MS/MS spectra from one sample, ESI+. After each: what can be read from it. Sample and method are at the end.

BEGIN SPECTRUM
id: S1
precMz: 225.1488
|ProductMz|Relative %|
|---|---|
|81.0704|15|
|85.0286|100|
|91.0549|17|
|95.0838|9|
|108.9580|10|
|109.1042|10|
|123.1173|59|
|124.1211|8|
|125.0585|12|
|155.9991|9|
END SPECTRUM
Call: Likely formula C13H20O3 ([M+H]+, ion C13H21O3+). tR 344 s.
Peak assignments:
  123.1173 C9H15+
  91.0549 C7H7+
  85.0286 C4H5O2+
  81.0704 C6H9+

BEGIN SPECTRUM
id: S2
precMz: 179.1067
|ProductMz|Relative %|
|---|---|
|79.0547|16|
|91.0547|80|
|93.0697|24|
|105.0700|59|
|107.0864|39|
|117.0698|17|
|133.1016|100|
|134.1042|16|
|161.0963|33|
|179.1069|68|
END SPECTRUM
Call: Likely formula C11H14O2 ([M+H]+, ion C11H15O2+). tR 378 s.
Peak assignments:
  179.1069 precursor
  161.0963 C11H13O+ loss of H2O
  133.1016 C10H13+ loss of CH2O2
  117.0698 C9H9+ loss of C2H6O2
  107.0864 C8H11+ loss of C3H4O2
  105.0700 C8H9+ loss of C3H6O2
  93.0697 C7H9+ loss of C4H6O2
  91.0547 C7H7+ loss of C4H8O2
  79.0547 C6H7+

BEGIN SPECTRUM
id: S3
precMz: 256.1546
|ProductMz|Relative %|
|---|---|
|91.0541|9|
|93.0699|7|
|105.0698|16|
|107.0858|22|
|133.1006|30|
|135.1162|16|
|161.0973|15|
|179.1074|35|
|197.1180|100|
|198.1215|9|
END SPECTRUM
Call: Likely formula C13H18O4 ([M+NH4]+, ion C13H22NO4+). tR 364 s.
Peak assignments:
  197.1180 C11H17O3+ loss of C2H5NO
  179.1074 C11H15O2+ loss of C2H7NO2
  161.0973 C11H13O+ loss of C2H9NO3
  135.1162 C10H15+
  133.1006 C10H13+
  107.0858 C8H11+
  105.0698 C8H9+
  93.0699 C7H9+
  91.0541 C7H7+

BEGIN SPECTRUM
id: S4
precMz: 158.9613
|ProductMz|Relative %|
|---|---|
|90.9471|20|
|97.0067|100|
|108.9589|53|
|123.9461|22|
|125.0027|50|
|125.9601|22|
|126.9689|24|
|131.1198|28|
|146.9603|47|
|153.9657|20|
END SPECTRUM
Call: Likely inorganic or metal-containing ion. This scan alone may not settle the call. tR 383 s.

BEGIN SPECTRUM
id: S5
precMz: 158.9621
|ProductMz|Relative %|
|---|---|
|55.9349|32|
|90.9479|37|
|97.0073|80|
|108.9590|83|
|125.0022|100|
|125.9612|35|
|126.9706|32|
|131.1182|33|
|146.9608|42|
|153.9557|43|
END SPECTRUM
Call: Likely inorganic or metal-containing ion. tR 354 s.

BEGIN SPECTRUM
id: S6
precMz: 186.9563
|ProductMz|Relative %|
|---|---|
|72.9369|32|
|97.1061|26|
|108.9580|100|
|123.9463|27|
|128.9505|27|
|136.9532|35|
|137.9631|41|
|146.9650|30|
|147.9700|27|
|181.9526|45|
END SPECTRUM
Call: Likely inorganic or metal-containing ion. This scan alone may not settle the call. tR 349 s.

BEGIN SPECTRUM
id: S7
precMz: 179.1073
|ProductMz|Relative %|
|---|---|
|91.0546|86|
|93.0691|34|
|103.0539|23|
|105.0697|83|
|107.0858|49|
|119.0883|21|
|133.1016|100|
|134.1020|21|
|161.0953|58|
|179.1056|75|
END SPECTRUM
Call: Precursor loses CH2O2 to 133.1016. Ranked ion formulas (unconfirmed): C11H15O2+ (score 0.87, explains 53%). If right, neutral C11H14O2, [M+H]+. Assuming C11H15O2+: fragments: 133.1016 C10H13+, 107.0858 C8H11+, 105.0697 C8H9+, 103.0539 C8H7+, 93.0691 C7H9+, 91.0546 C7H7+. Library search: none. tR 377 s.

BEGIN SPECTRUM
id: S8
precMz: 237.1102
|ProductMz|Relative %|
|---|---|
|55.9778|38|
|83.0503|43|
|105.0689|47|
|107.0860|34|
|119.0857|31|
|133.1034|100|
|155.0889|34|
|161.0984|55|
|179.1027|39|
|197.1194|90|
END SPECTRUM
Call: Ion formula probably C11H18NaO4+. This scan alone may not settle the call. Much of the strong signal is not assigned to this ion. tR 363 s.

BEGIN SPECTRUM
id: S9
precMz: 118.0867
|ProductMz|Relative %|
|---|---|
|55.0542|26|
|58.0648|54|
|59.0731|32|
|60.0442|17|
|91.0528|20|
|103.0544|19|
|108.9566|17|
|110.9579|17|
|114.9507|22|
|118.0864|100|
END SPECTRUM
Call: Composition C5H12NO2+; not identified further. tR 366 s.

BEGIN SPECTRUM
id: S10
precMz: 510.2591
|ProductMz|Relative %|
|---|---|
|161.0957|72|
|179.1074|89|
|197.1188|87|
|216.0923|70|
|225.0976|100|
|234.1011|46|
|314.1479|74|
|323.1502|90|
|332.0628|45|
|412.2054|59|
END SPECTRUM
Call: Formula: undetermined. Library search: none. tR 364 s.

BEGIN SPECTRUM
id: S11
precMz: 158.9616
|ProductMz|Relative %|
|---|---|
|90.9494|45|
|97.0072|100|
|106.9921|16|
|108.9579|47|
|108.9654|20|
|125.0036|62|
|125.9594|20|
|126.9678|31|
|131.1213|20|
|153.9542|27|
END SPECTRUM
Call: Likely inorganic or metal-containing ion. tR 356 s.

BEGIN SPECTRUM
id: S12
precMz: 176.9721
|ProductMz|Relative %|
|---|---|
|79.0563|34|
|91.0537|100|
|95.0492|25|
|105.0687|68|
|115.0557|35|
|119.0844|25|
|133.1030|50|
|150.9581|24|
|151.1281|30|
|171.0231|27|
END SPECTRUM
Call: Formula: undetermined. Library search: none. tR 357 s.

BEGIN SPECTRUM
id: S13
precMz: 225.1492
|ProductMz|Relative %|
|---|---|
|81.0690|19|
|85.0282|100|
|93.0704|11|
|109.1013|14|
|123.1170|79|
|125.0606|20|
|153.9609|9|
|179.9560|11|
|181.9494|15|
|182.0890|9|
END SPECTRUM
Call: Ion formula probably C13H21O3+. tR 350 s.
Chance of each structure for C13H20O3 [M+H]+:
  CC(=O)CC(=O)C1=C(C)CC(O)CC1(C)C (20%)
  something else (80%)
Peak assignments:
  125.0606 C7H9O2+
  123.1170 C9H15+
  109.1013 C8H13+
  93.0704 C7H9+
  85.0282 C4H5O2+
  81.0690 C6H9+

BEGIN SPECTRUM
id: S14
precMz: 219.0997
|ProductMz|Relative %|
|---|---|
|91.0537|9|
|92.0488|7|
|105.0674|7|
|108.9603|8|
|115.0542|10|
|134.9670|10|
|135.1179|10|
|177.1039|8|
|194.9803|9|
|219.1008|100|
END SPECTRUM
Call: Composition C11H16NaO3+; not identified further. This ion alone may not settle the call. tR 377 s.

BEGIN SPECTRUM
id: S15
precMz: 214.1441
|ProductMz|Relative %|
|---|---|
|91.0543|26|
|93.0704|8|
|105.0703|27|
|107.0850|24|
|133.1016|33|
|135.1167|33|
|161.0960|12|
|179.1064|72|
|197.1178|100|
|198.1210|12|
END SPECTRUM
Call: Likely Loliolide, CC1(C)CC(O)CC2(C)OC(=O)C=C12 (C11H16O3, [M+NH4]+). tR 381 s.
Chance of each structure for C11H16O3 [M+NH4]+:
  Loliolide, CC1(C)CC(O)CC2(C)OC(=O)C=C12 (73%)
  8-hydroxy-5,5-dimethyl-4-oxatricyclo[5.2.1.02,6]decan-3-one, CC1(C)OC(=O)C2C3CC(O)C(C3)C21 (7%)
  something else (20%)
Peak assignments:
  197.1178 C11H17O3+ loss of NH3
  179.1064 C11H15O2+ loss of H2O + NH3
  161.0960 C11H13O+ loss of 2 H2O + NH3
  135.1167 C10H15+ loss of CH5NO3
  133.1016 C10H13+ loss of CH7NO3
  107.0850 C8H11+
  105.0703 C8H9+
  93.0704 C7H9+
  91.0543 C7H7+

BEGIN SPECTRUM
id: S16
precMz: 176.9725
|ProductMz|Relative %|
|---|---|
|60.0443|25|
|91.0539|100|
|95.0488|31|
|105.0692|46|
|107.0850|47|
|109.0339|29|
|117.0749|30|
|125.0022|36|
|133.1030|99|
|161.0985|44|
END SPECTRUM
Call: Formula: undetermined. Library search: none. tR 375 s.

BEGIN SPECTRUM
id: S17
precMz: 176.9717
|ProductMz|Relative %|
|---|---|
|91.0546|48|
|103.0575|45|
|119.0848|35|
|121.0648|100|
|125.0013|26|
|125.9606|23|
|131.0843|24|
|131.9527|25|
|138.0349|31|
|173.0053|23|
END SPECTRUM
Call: Formula: undetermined. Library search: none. tR 350 s.

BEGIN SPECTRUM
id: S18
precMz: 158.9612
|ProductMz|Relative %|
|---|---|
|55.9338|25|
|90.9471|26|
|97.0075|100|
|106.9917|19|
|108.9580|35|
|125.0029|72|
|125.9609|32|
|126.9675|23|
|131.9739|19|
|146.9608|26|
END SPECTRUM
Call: Likely inorganic or metal-containing ion. tR 348 s.

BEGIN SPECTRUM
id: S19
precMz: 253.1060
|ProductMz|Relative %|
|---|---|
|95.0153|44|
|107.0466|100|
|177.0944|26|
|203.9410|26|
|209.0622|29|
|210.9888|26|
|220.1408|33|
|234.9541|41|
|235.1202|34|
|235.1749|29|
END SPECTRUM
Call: Formula: undetermined. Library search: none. tR 372 s.

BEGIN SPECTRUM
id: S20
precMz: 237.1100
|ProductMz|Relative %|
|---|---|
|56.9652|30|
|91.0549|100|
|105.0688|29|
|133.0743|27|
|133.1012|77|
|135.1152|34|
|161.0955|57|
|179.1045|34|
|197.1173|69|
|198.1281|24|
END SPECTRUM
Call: Ion formula probably C11H18NaO4+. tR 364 s.
Peak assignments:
  197.1173 C11H17O3+ loss of HNaO
  179.1045 C9H16NaO2+ loss of C2H2O2
  161.0955 C11H13O+ loss of H5NaO3
  133.1012 C10H13+
  91.0549 C7H7+

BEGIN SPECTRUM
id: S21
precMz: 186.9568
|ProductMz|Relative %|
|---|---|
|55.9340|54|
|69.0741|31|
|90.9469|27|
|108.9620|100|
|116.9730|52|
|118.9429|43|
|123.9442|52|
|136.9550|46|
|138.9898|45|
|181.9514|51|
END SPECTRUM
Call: Likely inorganic or metal-containing ion. tR 349 s.

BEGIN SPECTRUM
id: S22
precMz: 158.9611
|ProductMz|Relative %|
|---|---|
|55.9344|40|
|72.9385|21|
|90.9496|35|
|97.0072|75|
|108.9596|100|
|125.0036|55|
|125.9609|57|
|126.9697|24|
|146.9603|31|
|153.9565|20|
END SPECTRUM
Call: Likely inorganic or metal-containing ion. tR 346 s.

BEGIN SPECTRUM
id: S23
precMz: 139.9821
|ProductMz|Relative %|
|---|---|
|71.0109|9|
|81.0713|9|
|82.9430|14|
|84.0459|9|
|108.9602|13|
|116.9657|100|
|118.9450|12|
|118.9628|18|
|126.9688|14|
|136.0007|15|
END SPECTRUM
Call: Likely inorganic or metal-containing ion. tR 350 s.

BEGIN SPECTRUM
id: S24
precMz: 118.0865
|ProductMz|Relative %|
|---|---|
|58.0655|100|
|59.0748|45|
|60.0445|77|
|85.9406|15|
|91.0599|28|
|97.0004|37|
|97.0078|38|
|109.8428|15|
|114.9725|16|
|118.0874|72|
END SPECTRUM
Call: Composition C5H12NO2+; not identified further. tR 349 s.

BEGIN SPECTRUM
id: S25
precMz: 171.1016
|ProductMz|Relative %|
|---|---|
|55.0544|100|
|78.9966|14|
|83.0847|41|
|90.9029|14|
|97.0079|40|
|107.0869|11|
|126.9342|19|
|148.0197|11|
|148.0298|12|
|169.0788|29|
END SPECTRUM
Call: Composition C9H15O3+; not identified further. tR 342 s.

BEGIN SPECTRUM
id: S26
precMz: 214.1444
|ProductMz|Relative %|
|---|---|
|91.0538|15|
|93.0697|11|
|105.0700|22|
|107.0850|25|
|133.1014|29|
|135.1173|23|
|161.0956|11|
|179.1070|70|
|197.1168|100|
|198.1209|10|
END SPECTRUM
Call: Likely Loliolide, CC1(C)CC(O)CC2(C)OC(=O)C=C12 (C11H16O3, [M+NH4]+). tR 382 s.
Chance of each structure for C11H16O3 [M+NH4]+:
  Loliolide, CC1(C)CC(O)CC2(C)OC(=O)C=C12 (73%)
  8-hydroxy-5,5-dimethyl-4-oxatricyclo[5.2.1.02,6]decan-3-one, CC1(C)OC(=O)C2C3CC(O)C(C3)C21 (7%)
  something else (20%)
Peak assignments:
  197.1168 C11H17O3+ loss of NH3
  179.1070 C11H15O2+ loss of H2O + NH3
  161.0956 C11H13O+ loss of 2 H2O + NH3
  135.1173 C10H15+ loss of CH5NO3
  133.1014 C10H13+ loss of CH7NO3
  107.0850 C8H11+
  105.0700 C8H9+
  93.0697 C7H9+
  91.0538 C7H7+

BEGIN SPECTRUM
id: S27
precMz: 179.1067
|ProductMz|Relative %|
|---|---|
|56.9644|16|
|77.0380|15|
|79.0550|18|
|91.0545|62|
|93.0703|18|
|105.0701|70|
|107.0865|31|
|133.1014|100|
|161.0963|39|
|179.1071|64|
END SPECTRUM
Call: Likely formula C11H14O2 ([M+H]+, ion C11H15O2+). tR 359 s.
Peak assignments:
  179.1071 precursor
  161.0963 C11H13O+ loss of H2O
  133.1014 C10H13+ loss of CH2O2
  107.0865 C8H11+ loss of C3H4O2
  105.0701 C8H9+ loss of C3H6O2
  93.0703 C7H9+ loss of C4H6O2
  91.0545 C7H7+ loss of C4H8O2
  79.0550 C6H7+
  77.0380 C6H5+

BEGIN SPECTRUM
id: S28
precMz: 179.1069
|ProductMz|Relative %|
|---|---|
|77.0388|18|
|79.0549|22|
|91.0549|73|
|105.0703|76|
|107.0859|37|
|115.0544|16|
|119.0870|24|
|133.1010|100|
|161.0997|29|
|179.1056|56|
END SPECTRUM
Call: Likely formula C11H14O2 ([M+H]+, ion C11H15O2+). tR 358 s.
Peak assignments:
  179.1056 precursor
  133.1010 C10H13+ loss of CH2O2
  115.0544 C9H7+ loss of C2H8O2
  107.0859 C8H11+ loss of C3H4O2
  105.0703 C8H9+ loss of C3H6O2
  91.0549 C7H7+ loss of C4H8O2
  79.0549 C6H7+
  77.0388 C6H5+

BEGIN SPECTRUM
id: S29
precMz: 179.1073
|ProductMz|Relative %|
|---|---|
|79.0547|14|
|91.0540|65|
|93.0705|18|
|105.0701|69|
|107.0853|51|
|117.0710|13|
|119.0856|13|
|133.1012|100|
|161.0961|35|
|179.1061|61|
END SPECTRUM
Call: Likely formula C11H14O2 ([M+H]+, ion C11H15O2+). tR 361 s.
Peak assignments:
  179.1061 precursor
  161.0961 C11H13O+ loss of H2O
  133.1012 C10H13+ loss of CH2O2
  119.0856 C9H11+ loss of C2H4O2
  107.0853 C8H11+ loss of C3H4O2
  105.0701 C8H9+ loss of C3H6O2
  93.0705 C7H9+ loss of C4H6O2
  91.0540 C7H7+ loss of C4H8O2
  79.0547 C6H7+

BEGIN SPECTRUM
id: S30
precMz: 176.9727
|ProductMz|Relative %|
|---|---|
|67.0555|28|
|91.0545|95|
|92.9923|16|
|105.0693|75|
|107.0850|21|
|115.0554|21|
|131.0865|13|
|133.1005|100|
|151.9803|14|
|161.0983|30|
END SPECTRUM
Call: Formula: undetermined. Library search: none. tR 376 s.

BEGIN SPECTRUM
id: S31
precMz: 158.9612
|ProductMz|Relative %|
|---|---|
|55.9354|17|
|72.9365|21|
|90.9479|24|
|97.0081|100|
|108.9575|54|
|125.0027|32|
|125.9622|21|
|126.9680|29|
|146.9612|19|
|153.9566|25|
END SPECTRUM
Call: Likely inorganic or metal-containing ion. tR 342 s.

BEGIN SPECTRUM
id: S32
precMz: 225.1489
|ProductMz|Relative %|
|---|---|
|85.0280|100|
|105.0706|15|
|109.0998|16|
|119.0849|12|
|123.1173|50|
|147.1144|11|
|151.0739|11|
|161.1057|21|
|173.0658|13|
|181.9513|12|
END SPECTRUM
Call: Likely formula C13H20O3 ([M+H]+, ion C13H21O3+). tR 344 s.
Chance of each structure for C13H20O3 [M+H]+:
  CC(=O)CC(=O)C1=C(C)CC(O)CC1(C)C (10%)
  something else (90%)
Peak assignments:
  123.1173 C9H15+
  119.0849 C9H11+
  105.0706 C8H9+
  85.0280 C4H5O2+

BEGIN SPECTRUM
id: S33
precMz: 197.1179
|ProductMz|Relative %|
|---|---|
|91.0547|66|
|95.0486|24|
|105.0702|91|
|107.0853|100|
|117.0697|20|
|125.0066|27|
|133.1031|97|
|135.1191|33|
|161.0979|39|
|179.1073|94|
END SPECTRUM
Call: Likely Loliolide, CC1(C)CC(O)CC2(C)OC(=O)C=C12 (C11H16O3, [M+H]+). tR 355 s.
Chance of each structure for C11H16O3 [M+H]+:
  Loliolide, CC1(C)CC(O)CC2(C)OC(=O)C=C12 (85%)
  something else (15%)
Peak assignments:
  179.1073 C11H15O2+ loss of H2O
  117.0697 C9H9+ loss of C2H8O3
  107.0853 C8H11+ loss of C3H6O3
  105.0702 C8H9+ loss of C3H8O3
  95.0486 C6H7O+
  91.0547 C7H7+

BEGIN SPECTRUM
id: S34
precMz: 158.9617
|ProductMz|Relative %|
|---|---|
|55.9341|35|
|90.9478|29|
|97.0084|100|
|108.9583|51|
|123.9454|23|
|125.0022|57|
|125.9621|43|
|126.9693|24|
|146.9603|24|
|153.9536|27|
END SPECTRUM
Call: Likely inorganic or metal-containing ion. tR 354 s.

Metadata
Species: Dictyotales
Mass spectrometer: UHPLC-ESI-MS qTof
Preparation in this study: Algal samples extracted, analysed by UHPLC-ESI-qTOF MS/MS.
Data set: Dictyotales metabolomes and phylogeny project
